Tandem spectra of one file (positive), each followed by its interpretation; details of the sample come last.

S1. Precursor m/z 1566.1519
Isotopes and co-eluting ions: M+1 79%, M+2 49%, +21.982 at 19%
86.0973 4 C5H12N+
184.0740 100
758.5727 10
808.5880 9
1566.1465 4 precursor
Call: Tentative composition C86H164N2NaO16P2+. RT 9.2 min. Collision energy 25.

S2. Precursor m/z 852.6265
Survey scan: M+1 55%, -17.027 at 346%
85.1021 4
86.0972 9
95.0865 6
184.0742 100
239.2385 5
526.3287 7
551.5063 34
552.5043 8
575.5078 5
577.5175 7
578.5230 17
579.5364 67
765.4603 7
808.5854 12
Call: Fragments with one fitting formula: 95.0865 C7H11+, 86.0972 C5H12N+. No formula scored well. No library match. RT 9.2 min. Collision energy 25.

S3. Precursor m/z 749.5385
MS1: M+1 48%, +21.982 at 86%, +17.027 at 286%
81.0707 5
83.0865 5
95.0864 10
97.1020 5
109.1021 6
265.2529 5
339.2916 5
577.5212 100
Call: Composition C40H78O10P+; not identified further. RT 9.2 min. Collision energy 25.

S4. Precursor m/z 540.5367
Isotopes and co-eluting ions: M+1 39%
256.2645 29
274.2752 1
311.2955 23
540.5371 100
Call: Composition C34H70NO3+; not identified further. RT 9.2 min. Collision energy 25.

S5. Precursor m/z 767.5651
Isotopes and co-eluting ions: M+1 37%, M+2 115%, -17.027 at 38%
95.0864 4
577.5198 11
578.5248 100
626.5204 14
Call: Tentative composition C40H81NO10P+. RT 9.2 min. Collision energy 25.

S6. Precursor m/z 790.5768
81.0708 5 C6H9+
91.0551 5 C7H7+
93.0709 4 C7H9+
95.0864 5 C7H11+
121.1020 4 C9H13+
184.0741 46
339.2899 4 C19H40NaO3+
649.5217 100
Call: Probably PC O-36:4, C44H82NO7P, as [M+Na]+. Another ion of the same compound would help confirm this. The spectrum may be mixed. RT 9.2 min. Collision energy 25.

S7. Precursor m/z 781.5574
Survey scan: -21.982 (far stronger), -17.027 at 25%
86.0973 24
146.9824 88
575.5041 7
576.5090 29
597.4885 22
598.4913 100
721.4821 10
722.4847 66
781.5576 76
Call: Probably PC 36:5, C44H78NO8P, as [M+H]+. What was isolated is the M+1 isotope of that ion. RT 9.2 min. Collision energy 25.

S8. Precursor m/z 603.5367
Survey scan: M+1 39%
81.0708 20 C6H9+
83.0865 7 C6H11+
85.1020 7 C6H13+
93.0707 3 C7H9+
95.0864 21 C7H11+
97.1021 7 C7H13+
109.1020 12 C8H13+
111.1175 3 C8H15+
121.1018 4 C9H13+
123.1176 9 C9H15+
137.1332 4 C10H17+
263.2376 6
267.2686 5
603.5369 100 precursor
Call: Likely formula C39H72O5 ([M+H-H2O]+, ion C39H71O4+). Likely class: Glycerolipids. RT 9.2 min. Collision energy 25.

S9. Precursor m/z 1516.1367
86.0973 4 C5H12N+
184.0739 100 C5H15NO4P+
758.5720 22
Call: Lipid PC 34:2 (C42H80NO8P, [2M+H]+); chains and positions are not fixed. Another ion of the same compound would help confirm this. RT 9.2 min. Collision energy 25.

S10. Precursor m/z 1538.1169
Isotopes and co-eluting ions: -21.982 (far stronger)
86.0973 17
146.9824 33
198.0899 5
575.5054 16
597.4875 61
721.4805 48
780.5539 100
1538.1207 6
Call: Composition C84H160N2NaO16P2+; not identified further. Another ion of the same compound would help confirm this. Much of the strong signal is not assigned to this ion. RT 9.2 min. Collision energy 25.

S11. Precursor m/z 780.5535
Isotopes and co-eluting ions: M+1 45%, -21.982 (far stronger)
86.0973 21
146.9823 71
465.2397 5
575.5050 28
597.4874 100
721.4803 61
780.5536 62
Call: Composition C42H80NNaO8P+; not identified further. RT 9.3 min. Collision energy 25.

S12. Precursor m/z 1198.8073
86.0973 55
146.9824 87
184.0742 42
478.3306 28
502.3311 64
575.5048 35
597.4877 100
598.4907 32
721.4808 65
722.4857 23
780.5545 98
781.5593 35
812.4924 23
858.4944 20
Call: Fragments with one fitting formula: 86.0973 C5H12N+. No formula scored well. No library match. RT 9.3 min. Collision energy 25.

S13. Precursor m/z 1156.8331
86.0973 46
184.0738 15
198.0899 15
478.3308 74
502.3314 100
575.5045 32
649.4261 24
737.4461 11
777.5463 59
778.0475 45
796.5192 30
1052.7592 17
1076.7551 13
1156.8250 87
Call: Fragments with one fitting formula: 86.0973 C5H12N+. No formula scored well. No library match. RT 9.3 min. Collision energy 25.

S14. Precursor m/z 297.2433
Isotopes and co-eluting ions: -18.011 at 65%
81.0709 31 C6H9+
83.0864 11 C6H11+
95.0864 33 C7H11+
97.1025 13 C7H13+
109.1020 24 C8H13+
121.1024 21 C9H13+
123.1180 17 C9H15+
135.1180 16 C10H15+
183.1393 14 C11H19O2+
233.2278 13 C17H29+
243.2125 20 C18H27+
261.2218 32
279.2325 100
297.2444 12 precursor
Call: Composition C18H33O3+; not identified further. RT 9.3 min. Collision energy 25.

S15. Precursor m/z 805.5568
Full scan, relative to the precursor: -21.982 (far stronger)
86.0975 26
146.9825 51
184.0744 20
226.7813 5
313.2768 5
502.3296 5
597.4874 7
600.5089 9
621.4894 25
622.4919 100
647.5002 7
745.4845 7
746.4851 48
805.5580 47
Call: Tentatively the lipid PC 38:7 (C46H78NO8P, [M+H]+). What was isolated is the M+1 isotope of that ion. RT 9.3 min. Collision energy 25.

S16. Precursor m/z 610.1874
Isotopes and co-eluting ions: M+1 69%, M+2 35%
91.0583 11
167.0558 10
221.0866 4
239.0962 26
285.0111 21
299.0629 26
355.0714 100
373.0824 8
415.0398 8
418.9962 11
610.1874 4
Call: Reads as siloxane background ion. RT 9.3 min. Collision energy 25.

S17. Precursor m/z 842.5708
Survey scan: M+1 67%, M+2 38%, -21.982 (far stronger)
86.0964 20 C5H12N+
102.1288 6 C6H16N+
146.9824 26 C2H5NaO4P+
184.0743 46
478.3307 7 C22H50NNaO6P+
502.3333 8
586.2825 6
600.5090 5
637.5236 10
659.5045 100
783.4966 45
796.5194 9
842.5611 42
Call: Tentative composition C47H82NNaO8P+. RT 9.3 min. Collision energy 25.

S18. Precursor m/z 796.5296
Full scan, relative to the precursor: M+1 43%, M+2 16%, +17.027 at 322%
86.0974 12 C5H12N+
162.9565 22 C2H5KO4P+
184.0741 100
627.5303 4
737.4550 28
784.4897 5
785.4865 5
796.5256 16 precursor
Call: Tentative composition C42H80KNO8P+. RT 9.3 min. Collision energy 25.

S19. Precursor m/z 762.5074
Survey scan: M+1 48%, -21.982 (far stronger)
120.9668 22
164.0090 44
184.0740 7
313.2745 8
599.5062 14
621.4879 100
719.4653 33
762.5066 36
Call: Composition C41H74NNaO8P+; not identified further. RT 9.4 min. Collision energy 25.

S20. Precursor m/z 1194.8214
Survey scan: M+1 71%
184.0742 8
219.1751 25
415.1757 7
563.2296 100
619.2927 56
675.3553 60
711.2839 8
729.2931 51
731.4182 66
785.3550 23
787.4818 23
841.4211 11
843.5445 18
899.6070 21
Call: Tentative composition C73H112NO12+. RT 9.4 min. Collision energy 25.

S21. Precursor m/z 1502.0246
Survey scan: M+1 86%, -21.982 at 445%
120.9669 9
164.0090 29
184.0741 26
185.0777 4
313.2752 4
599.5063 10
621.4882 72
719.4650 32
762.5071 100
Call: Composition C82H148N2NaO16P2+; not identified further. Another ion of the same compound would help confirm this. Much of the strong signal is not assigned to this ion. RT 9.4 min. Collision energy 25.

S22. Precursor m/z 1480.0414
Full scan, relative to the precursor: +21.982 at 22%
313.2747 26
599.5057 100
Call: Composition C82H149N2O16P2+; not identified further. Another ion of the same compound would help confirm this. Much of the strong signal is not assigned to this ion. RT 9.4 min. Collision energy 25.

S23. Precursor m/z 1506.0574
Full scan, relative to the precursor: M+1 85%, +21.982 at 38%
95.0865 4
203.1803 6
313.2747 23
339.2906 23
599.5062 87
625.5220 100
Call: Tentative composition C82H152N2NaO16P2+. Another ion of the same compound would help confirm this. Much of the strong signal is not assigned to this ion. RT 9.4 min. Collision energy 25.

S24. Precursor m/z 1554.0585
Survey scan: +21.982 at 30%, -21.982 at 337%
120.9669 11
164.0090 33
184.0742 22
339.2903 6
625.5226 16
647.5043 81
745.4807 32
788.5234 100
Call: Tentative composition C86H152N2NaO16P2+. Another ion of the same compound would help confirm this. Much of the strong signal is not assigned to this ion. RT 9.5 min. Collision energy 25.

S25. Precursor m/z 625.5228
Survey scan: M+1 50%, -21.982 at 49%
81.0708 24 C6H9+
83.0864 14 C6H11+
91.0551 19 C7H7+
93.0708 15 C7H9+
95.0864 30 C7H11+
105.0707 13 C8H9+
109.1020 15 C8H13+
119.0863 18 C9H11+
121.1019 18 C9H13+
133.1018 14 C10H13+
135.1174 15 C10H15+
203.1803 17 C15H23+
339.2905 100
625.5212 80 precursor
Call: Tentative composition C41H69O4+. RT 9.5 min. Collision energy 25.

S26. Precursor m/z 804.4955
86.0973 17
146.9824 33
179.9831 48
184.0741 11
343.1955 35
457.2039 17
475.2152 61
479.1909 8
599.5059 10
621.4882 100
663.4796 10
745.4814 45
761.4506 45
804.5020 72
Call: Fragments with one fitting formula: 86.0973 C5H12N+. No formula scored well. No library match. The spectrum may be mixed. RT 9.5 min. Collision energy 25.

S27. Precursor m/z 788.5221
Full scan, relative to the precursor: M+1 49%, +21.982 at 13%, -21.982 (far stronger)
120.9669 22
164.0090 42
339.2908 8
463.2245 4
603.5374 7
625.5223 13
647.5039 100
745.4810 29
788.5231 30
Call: Tentative composition C43H76NNaO8P+. RT 9.5 min. Collision energy 25.

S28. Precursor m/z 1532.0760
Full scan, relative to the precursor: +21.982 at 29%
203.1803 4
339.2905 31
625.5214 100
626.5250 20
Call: Composition C86H153N2O16P2+; not identified further. Another ion of the same compound would help confirm this. Much of the strong signal is not assigned to this ion. RT 9.5 min. Collision energy 25.

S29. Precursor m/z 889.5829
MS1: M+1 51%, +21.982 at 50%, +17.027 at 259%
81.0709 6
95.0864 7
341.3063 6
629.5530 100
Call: Composition C47H86O13P+; not identified further. RT 9.5 min. Collision energy 25.

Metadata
Sample origin: Mus musculus
Mass spectrometer: Thermo Q Exactive Plus Orbitrap
Study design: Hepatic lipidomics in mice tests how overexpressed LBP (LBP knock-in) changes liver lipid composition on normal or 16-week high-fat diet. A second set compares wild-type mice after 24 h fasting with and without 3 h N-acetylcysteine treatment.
Treatment: high-fat diet
Method: positive mode, reversed phase C18
Genotype: wild type
Time: 16 weeks
Material: liver
Study: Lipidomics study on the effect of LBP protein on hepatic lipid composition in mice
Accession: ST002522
